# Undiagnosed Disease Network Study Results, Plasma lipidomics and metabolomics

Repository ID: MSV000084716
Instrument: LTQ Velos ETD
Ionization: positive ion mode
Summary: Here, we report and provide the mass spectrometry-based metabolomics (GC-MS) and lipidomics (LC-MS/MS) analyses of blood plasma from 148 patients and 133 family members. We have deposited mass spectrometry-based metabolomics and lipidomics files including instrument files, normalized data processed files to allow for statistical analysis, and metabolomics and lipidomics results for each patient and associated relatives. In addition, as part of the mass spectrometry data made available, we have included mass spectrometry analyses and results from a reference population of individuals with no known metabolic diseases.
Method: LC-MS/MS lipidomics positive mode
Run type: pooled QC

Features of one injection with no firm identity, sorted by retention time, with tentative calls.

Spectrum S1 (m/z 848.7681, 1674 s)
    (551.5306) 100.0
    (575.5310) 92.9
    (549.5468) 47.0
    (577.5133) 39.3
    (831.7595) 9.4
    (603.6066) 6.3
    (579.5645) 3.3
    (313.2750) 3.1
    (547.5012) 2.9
Tentative composition C53H102NO6+.

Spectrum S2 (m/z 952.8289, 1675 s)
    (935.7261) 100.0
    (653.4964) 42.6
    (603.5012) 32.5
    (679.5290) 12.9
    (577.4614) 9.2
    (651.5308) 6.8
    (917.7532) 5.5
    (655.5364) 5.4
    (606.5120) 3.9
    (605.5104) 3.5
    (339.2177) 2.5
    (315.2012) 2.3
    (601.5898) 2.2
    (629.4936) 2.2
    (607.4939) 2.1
Composition C61H110NO6+; not identified further. A better scan would help confirm this. Much of the strong signal is not assigned to this ion.

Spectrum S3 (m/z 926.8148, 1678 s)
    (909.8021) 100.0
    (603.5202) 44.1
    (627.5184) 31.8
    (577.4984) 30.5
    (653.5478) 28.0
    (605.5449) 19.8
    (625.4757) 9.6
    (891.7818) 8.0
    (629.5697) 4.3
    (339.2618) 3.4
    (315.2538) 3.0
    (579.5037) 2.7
Composition C59H108NO6+; not identified further.

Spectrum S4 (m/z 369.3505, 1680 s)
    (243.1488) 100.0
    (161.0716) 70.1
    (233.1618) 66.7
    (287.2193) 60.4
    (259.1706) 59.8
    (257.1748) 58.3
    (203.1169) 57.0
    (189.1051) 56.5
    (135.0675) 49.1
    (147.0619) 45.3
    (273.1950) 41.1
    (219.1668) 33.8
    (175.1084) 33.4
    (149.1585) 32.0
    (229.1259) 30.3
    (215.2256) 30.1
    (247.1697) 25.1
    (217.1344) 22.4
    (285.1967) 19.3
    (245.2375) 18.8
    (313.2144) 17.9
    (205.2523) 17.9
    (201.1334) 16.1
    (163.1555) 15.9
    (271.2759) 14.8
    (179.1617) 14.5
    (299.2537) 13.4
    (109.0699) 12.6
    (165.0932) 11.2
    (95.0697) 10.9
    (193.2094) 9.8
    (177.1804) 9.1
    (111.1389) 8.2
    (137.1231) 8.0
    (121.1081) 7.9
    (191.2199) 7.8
Composition C27H45+; not identified further. A better scan would help confirm this. Much of the strong signal is not assigned to this ion.

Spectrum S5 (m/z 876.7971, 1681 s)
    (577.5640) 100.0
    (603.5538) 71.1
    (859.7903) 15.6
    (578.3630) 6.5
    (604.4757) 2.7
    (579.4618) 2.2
Tentative composition C55H106NO6+.

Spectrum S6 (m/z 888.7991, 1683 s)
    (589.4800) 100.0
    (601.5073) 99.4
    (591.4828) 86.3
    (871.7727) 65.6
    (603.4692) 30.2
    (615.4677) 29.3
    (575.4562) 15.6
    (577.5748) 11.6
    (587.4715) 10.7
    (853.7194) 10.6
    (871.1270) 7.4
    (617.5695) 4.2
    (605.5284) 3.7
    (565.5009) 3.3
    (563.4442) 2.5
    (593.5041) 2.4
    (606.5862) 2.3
Tentative composition C56H106NO6+.

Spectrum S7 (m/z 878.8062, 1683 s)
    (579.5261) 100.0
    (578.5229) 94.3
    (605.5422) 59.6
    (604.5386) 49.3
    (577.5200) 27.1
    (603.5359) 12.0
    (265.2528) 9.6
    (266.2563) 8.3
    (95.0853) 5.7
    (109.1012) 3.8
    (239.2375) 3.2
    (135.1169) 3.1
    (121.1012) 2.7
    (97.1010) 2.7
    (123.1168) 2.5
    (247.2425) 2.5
Composition C55H106NO6+; not identified further. What was isolated is the M+2 isotope of that ion.

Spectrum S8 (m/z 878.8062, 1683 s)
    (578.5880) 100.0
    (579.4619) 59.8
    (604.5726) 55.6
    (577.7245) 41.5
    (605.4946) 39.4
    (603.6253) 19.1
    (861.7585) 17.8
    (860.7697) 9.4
Tentative composition C55H106NO6+. What was isolated is the M+2 isotope of that ion.

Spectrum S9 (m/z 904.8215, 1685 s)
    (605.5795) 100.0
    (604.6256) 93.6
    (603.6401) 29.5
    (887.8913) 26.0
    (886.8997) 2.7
Tentative composition C57H108NO6+. What was isolated is the M+2 isotope of that ion.

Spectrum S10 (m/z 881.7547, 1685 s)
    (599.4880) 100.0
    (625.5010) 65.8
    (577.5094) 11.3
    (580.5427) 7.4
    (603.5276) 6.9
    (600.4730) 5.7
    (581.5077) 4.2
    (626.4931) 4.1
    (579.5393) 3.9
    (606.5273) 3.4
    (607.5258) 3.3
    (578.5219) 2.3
Composition C55H102NaO6+; not identified further. A better scan would help confirm this.

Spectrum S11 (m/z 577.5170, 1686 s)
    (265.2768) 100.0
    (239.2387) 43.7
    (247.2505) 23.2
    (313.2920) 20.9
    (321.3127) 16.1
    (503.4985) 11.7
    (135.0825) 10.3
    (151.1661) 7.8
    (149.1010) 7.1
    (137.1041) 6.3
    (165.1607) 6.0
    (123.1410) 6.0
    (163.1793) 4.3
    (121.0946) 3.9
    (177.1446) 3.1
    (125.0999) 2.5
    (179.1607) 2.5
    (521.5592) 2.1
Tentative composition C37H69O4+. A better scan would help confirm this.

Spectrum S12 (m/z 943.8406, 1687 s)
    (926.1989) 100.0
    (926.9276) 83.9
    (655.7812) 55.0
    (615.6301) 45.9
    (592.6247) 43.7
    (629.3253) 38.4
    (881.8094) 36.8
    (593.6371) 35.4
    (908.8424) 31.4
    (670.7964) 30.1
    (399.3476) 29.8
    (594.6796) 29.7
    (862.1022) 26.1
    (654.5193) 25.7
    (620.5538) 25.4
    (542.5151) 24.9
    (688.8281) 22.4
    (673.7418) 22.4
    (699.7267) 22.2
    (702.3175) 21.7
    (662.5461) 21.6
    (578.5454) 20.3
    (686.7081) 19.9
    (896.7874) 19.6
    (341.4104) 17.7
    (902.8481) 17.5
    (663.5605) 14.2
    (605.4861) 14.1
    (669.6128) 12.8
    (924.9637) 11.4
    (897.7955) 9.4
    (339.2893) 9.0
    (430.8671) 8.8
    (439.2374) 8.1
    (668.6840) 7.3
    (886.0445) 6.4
Tentative composition C59H111N2O6+. Another ion of the same compound would help confirm this.

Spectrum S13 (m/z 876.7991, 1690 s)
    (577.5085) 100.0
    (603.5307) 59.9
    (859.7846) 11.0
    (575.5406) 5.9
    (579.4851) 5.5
Composition C55H106NO6+; not identified further.

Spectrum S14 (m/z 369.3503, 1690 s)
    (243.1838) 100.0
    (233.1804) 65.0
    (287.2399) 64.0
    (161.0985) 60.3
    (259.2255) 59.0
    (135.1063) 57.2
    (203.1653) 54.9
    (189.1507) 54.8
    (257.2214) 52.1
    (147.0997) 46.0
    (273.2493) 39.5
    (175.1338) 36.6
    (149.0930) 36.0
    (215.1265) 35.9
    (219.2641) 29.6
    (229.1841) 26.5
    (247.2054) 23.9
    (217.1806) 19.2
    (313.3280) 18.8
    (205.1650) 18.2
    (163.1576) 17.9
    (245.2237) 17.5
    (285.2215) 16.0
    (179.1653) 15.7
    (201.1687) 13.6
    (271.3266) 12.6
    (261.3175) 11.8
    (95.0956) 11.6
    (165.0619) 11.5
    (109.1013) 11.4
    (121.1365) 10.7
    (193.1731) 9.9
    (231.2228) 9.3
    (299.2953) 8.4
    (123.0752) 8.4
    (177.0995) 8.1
Composition C27H45+; not identified further. A better scan would help confirm this. Much of the strong signal is not assigned to this ion.

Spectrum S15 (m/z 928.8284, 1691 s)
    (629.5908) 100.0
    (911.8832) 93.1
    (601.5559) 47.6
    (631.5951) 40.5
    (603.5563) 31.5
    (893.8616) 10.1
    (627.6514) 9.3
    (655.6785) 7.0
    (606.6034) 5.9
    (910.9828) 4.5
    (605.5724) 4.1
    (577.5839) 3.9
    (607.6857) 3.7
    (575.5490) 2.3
Composition C59H110NO6+; not identified further. A better scan would help confirm this.

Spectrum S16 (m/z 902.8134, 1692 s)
    (603.6082) 100.0 = C41H79O2+
    (601.6183) 33.3
    (885.8623) 27.1
    (605.5908) 23.7
    (629.6389) 5.4
    (867.8926) 3.5
    (577.6242) 2.7
Tentative composition C57H108NO6+.
